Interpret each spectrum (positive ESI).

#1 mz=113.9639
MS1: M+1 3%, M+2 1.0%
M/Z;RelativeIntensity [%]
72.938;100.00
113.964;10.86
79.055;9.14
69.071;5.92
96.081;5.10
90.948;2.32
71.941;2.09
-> Likely iron adduct ion: FeC2H4NO+. A better scan would help confirm this. (p = 0.95). Retention 0.0 min. Energy setting: 30.

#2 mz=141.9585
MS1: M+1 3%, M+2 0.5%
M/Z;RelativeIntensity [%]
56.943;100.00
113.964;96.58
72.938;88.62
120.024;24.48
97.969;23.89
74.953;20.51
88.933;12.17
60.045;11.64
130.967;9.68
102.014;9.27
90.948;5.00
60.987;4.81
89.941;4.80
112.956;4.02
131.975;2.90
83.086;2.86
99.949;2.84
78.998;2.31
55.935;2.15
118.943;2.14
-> Reads as inorganic or metal-containing ion. (p = 0.80). Retention 0.0 min. Energy setting: 30.

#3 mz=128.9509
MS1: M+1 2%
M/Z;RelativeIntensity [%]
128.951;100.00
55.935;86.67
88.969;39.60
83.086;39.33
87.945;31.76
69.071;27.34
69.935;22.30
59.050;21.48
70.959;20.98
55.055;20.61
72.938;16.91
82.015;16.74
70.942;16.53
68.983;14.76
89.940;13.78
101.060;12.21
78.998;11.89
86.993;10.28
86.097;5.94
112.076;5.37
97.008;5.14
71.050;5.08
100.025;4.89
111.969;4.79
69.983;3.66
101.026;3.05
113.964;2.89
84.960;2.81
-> Likely iron adduct ion: FeC2H3NO2+. (p = 0.97). Retention 0.1 min. Energy setting: 30.

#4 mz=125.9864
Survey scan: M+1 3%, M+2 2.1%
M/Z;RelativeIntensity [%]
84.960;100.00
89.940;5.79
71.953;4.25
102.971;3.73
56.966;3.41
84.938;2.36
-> Reads as inorganic or metal-containing ion. (p = 0.80). Retention 0.1 min. Energy setting: 30.

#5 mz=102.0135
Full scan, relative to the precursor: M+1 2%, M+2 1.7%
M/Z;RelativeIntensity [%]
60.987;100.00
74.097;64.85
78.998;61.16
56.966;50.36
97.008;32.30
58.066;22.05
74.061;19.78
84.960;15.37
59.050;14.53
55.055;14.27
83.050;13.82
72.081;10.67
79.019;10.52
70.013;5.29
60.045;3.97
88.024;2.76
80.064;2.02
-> Formula: undetermined. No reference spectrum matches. Retention 0.1 min. Energy setting: 30.

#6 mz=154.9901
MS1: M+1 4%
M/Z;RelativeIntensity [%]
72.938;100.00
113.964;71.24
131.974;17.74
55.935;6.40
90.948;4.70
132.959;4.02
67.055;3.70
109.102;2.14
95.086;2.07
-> Reads as inorganic or metal-containing ion. (p = 0.80). Retention 0.1 min. Energy setting: 30.

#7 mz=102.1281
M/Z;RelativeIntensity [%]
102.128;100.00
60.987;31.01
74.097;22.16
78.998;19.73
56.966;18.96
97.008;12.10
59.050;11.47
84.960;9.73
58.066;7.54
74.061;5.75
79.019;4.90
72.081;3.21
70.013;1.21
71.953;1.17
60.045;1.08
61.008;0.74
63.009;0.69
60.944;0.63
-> Neutral losses: C2H4 to 74.097. Fragments with one fitting formula: 74.097 C4H12N+, 72.081 C4H10N+. Formula: undetermined. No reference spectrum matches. The spectrum may be mixed. Retention 0.1 min. Energy setting: 30.

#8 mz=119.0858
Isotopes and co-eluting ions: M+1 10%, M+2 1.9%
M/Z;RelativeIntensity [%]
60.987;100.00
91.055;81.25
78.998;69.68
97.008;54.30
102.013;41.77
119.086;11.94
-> Neutral losses: C2H4 to 91.055. Fragments with one fitting formula: 91.055 C7H7+. Often a marker: 91.055 (benzyl or tropylium); isomers are possible. Formula: undetermined. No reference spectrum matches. Retention 0.1 min. Energy setting: 30.

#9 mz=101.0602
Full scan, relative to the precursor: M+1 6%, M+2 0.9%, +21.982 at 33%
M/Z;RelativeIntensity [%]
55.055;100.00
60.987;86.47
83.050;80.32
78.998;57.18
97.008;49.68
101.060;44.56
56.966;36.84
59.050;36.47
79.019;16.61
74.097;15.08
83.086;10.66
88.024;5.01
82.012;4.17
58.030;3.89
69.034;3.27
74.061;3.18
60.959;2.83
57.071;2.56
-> Likely formula C5H8O2 ([M+H]+, ion C5H9O2+). Retention 0.1 min. Energy setting: 30.

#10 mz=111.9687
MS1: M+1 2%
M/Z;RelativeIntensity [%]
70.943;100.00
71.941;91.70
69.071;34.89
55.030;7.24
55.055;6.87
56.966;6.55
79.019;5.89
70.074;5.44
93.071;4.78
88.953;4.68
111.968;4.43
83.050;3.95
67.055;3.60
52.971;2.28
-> Formula: undetermined. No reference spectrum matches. Retention 0.1 min. Energy setting: 30.

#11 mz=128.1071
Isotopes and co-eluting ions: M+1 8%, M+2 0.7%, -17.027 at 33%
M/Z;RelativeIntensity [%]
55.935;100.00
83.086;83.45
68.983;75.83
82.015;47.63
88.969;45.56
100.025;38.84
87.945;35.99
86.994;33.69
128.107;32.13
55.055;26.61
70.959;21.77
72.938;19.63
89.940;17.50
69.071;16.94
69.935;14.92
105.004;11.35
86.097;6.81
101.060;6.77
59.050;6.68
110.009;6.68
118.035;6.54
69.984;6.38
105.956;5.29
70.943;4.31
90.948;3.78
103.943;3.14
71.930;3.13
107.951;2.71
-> Tentative composition C7H14NO+. A better scan would help confirm this. Some main peaks are unassigned, so the spectrum may be mixed. Retention 0.1 min. Energy setting: 30.

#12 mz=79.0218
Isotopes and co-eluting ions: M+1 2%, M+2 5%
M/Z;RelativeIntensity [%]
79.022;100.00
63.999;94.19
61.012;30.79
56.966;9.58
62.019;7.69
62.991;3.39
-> Tentative composition C2H7OS+. (p = 0.90). Retention 0.1 min. Energy setting: 30.
Structure candidates for C2H6OS [M+H]+, most likely first: 0.41 Dimethyl sulfoxide, C[S+](C)[O-]; 0.04 2-Mercaptoethanol, OCCS; 0.55 other
Peaks: 61.012 C2H5S+ loss of H2O; 79.022 C2H7OS+ precursor

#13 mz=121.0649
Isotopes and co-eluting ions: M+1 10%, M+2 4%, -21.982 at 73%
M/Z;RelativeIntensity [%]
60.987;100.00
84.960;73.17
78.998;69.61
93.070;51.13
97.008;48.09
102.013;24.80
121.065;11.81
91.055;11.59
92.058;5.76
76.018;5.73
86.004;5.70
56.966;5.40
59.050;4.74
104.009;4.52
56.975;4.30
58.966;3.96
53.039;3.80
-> Tentative composition C8H9O+. The call may need more than this one scan. Some main peaks are unassigned, so the spectrum may be mixed. Retention 0.1 min. Energy setting: 30.

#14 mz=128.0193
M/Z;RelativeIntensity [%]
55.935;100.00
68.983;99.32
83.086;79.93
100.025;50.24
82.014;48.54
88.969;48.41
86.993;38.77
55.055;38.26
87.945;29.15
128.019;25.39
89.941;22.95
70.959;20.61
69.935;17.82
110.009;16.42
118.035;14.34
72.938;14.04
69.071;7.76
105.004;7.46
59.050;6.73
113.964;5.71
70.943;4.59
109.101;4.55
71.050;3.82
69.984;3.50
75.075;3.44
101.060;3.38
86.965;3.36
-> Neutral losses: CO to 100.025, CH2O2 to 82.014. Formula: undetermined. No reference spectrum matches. The spectrum may be mixed. Retention 0.1 min. Energy setting: 30.

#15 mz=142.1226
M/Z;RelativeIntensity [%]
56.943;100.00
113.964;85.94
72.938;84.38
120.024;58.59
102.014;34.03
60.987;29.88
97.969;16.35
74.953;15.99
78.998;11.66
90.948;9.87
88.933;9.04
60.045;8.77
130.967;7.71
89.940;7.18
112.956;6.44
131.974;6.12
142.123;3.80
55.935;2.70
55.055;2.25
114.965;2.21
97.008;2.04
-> Tentative composition C8H16NO+. The call may need more than this one scan. Some main peaks are unassigned, so the spectrum may be mixed. The spectrum may be mixed. Retention 0.1 min. Energy setting: 30.

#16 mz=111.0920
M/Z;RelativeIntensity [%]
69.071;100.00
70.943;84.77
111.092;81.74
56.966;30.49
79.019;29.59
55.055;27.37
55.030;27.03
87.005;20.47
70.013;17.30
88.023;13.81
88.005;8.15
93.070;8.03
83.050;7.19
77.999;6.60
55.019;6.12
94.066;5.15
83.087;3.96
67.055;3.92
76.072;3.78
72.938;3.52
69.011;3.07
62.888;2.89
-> Tentative composition C6H11N2+. The call may need more than this one scan. The spectrum may be mixed. Retention 0.1 min. Energy setting: 30.

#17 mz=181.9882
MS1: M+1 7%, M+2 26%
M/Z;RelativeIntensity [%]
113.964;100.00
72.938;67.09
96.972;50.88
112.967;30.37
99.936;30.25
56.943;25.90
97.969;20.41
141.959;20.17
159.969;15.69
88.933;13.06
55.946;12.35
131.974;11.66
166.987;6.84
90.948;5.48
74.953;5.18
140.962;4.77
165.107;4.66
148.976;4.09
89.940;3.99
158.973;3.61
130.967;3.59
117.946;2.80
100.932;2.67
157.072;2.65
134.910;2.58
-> Reads as inorganic or metal-containing ion. (p = 0.80). Retention 0.2 min. Energy setting: 30.

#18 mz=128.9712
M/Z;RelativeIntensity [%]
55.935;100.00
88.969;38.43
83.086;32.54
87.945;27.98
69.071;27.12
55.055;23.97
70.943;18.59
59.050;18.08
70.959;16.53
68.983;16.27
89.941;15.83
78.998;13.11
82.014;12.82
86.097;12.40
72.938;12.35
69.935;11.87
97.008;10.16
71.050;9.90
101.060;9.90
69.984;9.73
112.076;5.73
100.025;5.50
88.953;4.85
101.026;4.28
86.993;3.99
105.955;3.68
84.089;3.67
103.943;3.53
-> Formula: undetermined. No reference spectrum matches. The spectrum may be mixed. Retention 0.2 min. Energy setting: 30.

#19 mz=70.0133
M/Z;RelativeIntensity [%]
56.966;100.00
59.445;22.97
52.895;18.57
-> Reads as inorganic or metal-containing ion. A better scan would help confirm this. (p = 0.78). Retention 0.2 min. Energy setting: 30.

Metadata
Species: Homo sapiens
Mass spectrometer: Thermo Q Exactive Orbitrap
Material: cultured cells
Strain: T24 bladder cancer cell line
Method: positive mode, reversed phase
Treatment: normoxia (control)
Time: 24 h
Sample: sample source: T24 cells
Title: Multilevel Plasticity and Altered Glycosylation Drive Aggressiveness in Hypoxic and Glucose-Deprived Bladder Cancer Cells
